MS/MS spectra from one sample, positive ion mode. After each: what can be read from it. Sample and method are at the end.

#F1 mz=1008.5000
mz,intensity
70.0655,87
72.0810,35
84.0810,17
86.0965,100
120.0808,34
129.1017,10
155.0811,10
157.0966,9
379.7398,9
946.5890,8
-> Small ions: 86.0965 C5H12N+, 84.0810 C5H10N+, 72.0810 C4H10N+, 70.0655 C4H8N+. Formula: undetermined. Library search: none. Retention time: 3.6 min.

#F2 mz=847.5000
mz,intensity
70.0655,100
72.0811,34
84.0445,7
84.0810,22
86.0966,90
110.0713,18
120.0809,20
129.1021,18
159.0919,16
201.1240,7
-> Small ions: 159.0919 C10H11N2+, 110.0713 C5H8N3+, 86.0966 C5H12N+, 84.0810 C5H10N+, 84.0445 C4H6NO+, 72.0811 C4H10N+, 70.0655 C4H8N+. Formula: undetermined. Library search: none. Retention time: 3.6 min.

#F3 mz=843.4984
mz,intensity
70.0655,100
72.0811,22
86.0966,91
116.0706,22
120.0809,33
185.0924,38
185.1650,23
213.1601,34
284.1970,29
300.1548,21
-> Small ions: 116.0706 C5H10NO2+, 86.0966 C5H12N+, 72.0811 C4H10N+, 70.0655 C4H8N+. Formula: undetermined. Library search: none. Retention time: 3.6 min.

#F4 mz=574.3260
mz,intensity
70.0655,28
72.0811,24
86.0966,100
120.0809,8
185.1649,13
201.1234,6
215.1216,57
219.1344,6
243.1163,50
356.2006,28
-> Tentative composition C26H48N5O7S+. Retention time: 3.7 min.
Assigned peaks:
- 70.0655 C4H8N+
- 72.0811 C4H10N+
- 86.0966 C5H12N+
- 185.1649 C10H21N2O+
- 201.1234 C9H17N2O3+
- 215.1216 C10H19N2OS+
- 219.1344 C9H19N2O4+
- 356.2006 C17H30N3O3S+

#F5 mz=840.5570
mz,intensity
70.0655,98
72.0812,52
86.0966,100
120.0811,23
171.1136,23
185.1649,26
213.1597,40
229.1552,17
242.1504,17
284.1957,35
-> C40H74N9O10+; most likely C40H73N9O10 as [M+H]+. No structure assigned. Retention time: 3.7 min.
Assigned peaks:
- 70.0655 C4H8N+
- 72.0812 C4H10N+
- 86.0966 C5H12N+
- 171.1136 C8H15N2O2+
- 185.1649 C10H21N2O+
- 213.1597 C11H21N2O2+
- 229.1552 C11H21N2O3+
- 242.1504 C11H20N3O3+
- 284.1957 C12H24N6O2+•

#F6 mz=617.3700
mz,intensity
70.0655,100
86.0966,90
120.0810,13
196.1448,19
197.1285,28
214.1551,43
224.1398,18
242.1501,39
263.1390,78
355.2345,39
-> Small ions: 86.0966 C5H12N+, 70.0655 C4H8N+. Candidate ion formulas, none certain: C36H49N4O5+, score 0.09. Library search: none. Retention time: 3.7 min.

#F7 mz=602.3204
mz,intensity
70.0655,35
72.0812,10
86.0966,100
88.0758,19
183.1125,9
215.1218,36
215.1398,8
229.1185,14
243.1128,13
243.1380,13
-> Small ions: 88.0758 C4H10NO+, 86.0966 C5H12N+, 72.0812 C4H10N+, 70.0655 C4H8N+. Formula: undetermined. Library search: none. Retention time: 3.7 min.

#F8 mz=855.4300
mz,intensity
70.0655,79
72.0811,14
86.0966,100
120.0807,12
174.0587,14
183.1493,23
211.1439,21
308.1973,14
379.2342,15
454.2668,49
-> Small ions: 86.0966 C5H12N+, 72.0811 C4H10N+, 70.0655 C4H8N+. Formula: undetermined. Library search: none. Retention time: 3.7 min.

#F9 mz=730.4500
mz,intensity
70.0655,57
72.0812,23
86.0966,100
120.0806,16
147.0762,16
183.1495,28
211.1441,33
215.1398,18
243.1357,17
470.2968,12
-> Small ions: 147.0762 C5H11N2O3+, 86.0966 C5H12N+, 72.0812 C4H10N+, 70.0655 C4H8N+. Formula: undetermined. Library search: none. Retention time: 3.7 min.

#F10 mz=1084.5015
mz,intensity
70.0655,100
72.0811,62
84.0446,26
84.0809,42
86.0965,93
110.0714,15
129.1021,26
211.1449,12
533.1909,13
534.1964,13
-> Small ions: 110.0714 C5H8N3+, 86.0965 C5H12N+, 84.0809 C5H10N+, 84.0446 C4H6NO+, 72.0811 C4H10N+, 70.0655 C4H8N+. Formula: undetermined. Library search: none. Retention time: 3.7 min.

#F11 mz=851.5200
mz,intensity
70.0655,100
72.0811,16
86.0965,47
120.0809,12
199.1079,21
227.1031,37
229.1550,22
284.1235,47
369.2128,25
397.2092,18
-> Small ions: 86.0965 C5H12N+, 72.0811 C4H10N+, 70.0655 C4H8N+. Formula: undetermined. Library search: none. Retention time: 3.7 min.

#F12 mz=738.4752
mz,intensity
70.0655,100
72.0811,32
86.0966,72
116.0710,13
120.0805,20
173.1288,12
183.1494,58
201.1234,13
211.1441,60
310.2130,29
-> C36H64N7O9+; most likely C36H63N7O9 as [M+H]+. No structure assigned. Likely class: Polypeptides. Retention time: 3.8 min.
Assigned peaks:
- 70.0655 C4H8N+
- 72.0811 C4H10N+
- 86.0966 C5H12N+
- 116.0710 C5H10NO2+
- 173.1288 C8H17N2O2+
- 183.1494 C10H19N2O+
- 201.1234 C9H17N2O3+
- 211.1441 C11H19N2O2+
- 310.2130 C16H28N3O3+

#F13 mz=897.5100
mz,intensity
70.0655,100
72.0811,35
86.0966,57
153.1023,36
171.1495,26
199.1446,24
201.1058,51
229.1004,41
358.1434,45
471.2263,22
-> Small ions: 171.1495 C9H19N2O+, 153.1023 C8H13N2O+, 86.0966 C5H12N+, 72.0811 C4H10N+, 70.0655 C4H8N+. Formula: undetermined. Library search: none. Retention time: 3.8 min.

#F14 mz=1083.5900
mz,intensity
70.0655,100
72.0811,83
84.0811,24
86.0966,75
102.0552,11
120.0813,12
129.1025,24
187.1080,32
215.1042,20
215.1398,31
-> Small ions: 102.0552 C4H8NO2+, 86.0966 C5H12N+, 84.0811 C5H10N+, 72.0811 C4H10N+, 70.0655 C4H8N+. Formula: undetermined. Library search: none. Retention time: 3.8 min.

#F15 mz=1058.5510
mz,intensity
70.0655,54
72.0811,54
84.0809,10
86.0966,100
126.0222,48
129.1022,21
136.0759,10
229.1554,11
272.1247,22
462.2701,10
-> Tentative composition C52H77N9NaO13+. This ion alone may not settle the call. Retention time: 3.8 min.
Assigned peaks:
- 70.0655 C4H8N+
- 72.0811 C4H10N+
- 84.0809 C5H10N+
- 86.0966 C5H12N+
- 136.0759 C8H10NO+

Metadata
Organism: Mus musculus
Instrument: Q Exactive
Study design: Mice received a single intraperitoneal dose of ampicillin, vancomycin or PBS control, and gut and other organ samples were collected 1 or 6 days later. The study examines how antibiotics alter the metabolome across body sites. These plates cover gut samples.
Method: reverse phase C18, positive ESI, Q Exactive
Extract: methanol-water (1:1)
Study: ABX 3D Mouse Plates 1-16
MassIVE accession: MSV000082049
